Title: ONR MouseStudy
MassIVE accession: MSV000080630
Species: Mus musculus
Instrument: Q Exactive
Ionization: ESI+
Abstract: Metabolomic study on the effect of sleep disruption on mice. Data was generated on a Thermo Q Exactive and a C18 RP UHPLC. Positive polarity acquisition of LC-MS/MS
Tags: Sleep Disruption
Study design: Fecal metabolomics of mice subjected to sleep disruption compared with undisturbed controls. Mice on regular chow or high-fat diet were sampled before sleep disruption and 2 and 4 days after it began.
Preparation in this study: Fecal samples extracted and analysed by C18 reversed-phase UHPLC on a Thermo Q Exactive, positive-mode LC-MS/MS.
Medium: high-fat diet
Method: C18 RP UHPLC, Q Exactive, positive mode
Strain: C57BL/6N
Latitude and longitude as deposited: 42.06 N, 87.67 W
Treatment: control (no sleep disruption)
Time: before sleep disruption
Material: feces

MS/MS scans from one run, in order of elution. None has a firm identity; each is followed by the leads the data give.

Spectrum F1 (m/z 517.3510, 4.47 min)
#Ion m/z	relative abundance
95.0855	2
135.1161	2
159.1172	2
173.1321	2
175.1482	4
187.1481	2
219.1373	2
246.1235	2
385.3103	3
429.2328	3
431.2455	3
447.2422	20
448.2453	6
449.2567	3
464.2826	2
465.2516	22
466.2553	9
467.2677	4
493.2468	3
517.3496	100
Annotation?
Ion formula probably C29H50NaO6+. This ion alone may not settle the call.

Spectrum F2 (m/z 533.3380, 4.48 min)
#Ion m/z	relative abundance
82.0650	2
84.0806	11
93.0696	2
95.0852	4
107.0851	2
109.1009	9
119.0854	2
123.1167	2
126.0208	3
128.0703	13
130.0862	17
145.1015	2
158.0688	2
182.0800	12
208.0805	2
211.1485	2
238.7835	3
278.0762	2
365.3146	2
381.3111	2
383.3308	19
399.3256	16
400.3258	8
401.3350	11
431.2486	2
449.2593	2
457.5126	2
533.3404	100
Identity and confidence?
By mass alone: 145.1015 C11H13+, 123.1167 C9H15+, 119.0854 C9H11+, 109.1009 C8H13+, 107.0851 C8H11+, 95.0852 C7H11+, 93.0696 C7H9+, 84.0806 C5H10N+, 82.0650 C5H8N+.

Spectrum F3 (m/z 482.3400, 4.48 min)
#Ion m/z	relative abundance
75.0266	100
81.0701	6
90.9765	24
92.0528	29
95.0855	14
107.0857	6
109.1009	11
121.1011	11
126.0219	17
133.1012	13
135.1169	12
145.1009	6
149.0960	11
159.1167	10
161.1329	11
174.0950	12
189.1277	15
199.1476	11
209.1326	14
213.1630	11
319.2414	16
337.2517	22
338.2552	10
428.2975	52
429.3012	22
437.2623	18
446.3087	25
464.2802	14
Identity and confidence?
By mass alone: 161.1329 C12H17+, 159.1167 C12H15+, 145.1009 C11H13+, 135.1169 C10H15+, 133.1012 C10H13+, 121.1011 C9H13+, 109.1009 C8H13+, 107.0857 C8H11+, 95.0855 C7H11+, 81.0701 C6H9+.

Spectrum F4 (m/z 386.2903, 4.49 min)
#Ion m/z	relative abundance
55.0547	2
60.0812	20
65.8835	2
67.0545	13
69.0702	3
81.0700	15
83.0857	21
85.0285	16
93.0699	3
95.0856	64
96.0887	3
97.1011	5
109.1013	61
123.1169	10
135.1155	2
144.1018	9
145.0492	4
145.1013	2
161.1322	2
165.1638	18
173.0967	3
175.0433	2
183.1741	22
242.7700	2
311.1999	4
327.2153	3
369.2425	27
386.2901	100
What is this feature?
C21H40NO5+; most likely C21H39NO5 as [M+H]+. No structure assigned.
Peak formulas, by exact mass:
386.2901: C21H40NO5+ (precursor)
327.2153: C18H31O5+
183.1741: C12H23O+
173.0967: C12H13O+
165.1638: C12H21+
145.0492: C6H9O4+
144.1018: C7H14NO2+
123.1169: C9H15+
109.1013: C8H13+
97.1011: C7H13+
95.0856: C7H11+
93.0699: C7H9+
85.0285: C4H5O2+
83.0857: C6H11+
81.0700: C6H9+
69.0702: C5H9+
67.0545: C5H7+
60.0812: C3H10N+

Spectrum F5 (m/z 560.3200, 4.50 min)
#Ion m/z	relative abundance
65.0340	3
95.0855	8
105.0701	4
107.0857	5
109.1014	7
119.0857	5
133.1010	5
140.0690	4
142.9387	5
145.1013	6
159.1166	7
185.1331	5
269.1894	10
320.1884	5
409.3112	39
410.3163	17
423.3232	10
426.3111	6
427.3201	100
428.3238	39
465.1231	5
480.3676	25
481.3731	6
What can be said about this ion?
Ion formula C28H50NO8S+; adduct and structure open.

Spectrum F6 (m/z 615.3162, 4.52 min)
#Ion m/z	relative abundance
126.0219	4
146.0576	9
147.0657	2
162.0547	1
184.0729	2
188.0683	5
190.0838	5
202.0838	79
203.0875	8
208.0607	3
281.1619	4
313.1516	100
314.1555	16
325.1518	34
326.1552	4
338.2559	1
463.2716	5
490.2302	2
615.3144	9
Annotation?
Likely Urobilinogen, CCC1=C(C)C(Cc2[nH]c(Cc3[nH]c(CC4NC(=O)C(C)=C4CC)c(C)c3CCC(=O)O)c(CCC(=O)O)c2C)NC1=O (C33H44N4O6, [M+Na]+).
Ranked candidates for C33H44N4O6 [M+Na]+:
Urobilinogen, CCC1=C(C)C(Cc2[nH]c(Cc3[nH]c(CC4NC(=O)C(C)=C4CC)c(C)c3CCC(=O)O)c(CCC(=O)O)c2C)NC1=O: 0.73
CCC1=C(C)C(Cc2[nH]c(Cc3[nH]c(CC4NC(=O)C(CC)=C4C)c(C)c3CCC(=O)O)c(CCC(=O)O)c2C)NC1=O: 0.08
something else: 0.19
Peak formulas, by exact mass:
615.3144: C33H44N4NaO6+ (precursor)
202.0838: C10H13NNaO2+
190.0838: C9H13NNaO2+
188.0683: C9H11NNaO2+
146.0576: C7H9NNaO+

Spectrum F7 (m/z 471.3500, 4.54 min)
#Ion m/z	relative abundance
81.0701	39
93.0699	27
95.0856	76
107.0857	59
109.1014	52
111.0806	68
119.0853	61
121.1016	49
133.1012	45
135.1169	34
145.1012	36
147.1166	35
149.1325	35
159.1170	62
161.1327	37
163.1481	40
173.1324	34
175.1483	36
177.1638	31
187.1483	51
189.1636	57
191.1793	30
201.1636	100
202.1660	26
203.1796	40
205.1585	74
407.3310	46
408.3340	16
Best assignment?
Ion formula C30H47O4+; adduct and structure open. Likely class: Prenol lipids.
Ranked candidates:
euscaphic acid, CC1CCC2(C(=O)O)CCC3(C)C(=CCC4C5(C)CC(O)C(O)C(C)(C)C5CCC43C)C2C1(C)O as [M+H-H2O]+: 0.30
Goreishic acid I, CC1=C2C3=CCC4C5(C)CC(O)C(O)C(C)(C)C5CCC4(C)C3(C)CCC2(C(=O)O)CCC1C as [M+H]+: 0.04
3-Oxopomolic acid, CC1CCC2(C(=O)O)CCC3(C)C(=CCC4C5(C)CCC(=O)C(C)(C)C5CCC43C)C2C1(C)O as [M+H]+: 0.03
something else: 0.63
Peak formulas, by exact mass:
407.3310: C29H43O+
205.1585: C14H21O+
203.1796: C15H23+
201.1636: C15H21+
191.1793: C14H23+
189.1636: C14H21+
187.1483: C14H19+
177.1638: C13H21+
175.1483: C13H19+
173.1324: C13H17+
163.1481: C12H19+
161.1327: C12H17+
159.1170: C12H15+
149.1325: C11H17+
147.1166: C11H15+
145.1012: C11H13+
135.1169: C10H15+
133.1012: C10H13+
121.1016: C9H13+
119.0853: C9H11+
111.0806: C7H11O+
109.1014: C8H13+
107.0857: C8H11+
95.0856: C7H11+
93.0699: C7H9+
81.0701: C6H9+

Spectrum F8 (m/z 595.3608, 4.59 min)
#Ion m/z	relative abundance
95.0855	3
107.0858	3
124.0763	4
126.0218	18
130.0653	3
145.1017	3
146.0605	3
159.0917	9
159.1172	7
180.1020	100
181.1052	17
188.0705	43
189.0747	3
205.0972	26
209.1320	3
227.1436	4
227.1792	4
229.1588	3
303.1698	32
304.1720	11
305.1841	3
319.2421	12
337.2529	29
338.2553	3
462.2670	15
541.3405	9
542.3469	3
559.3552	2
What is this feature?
By mass alone: 159.1172 C12H15+, 159.0917 C10H11N2+.
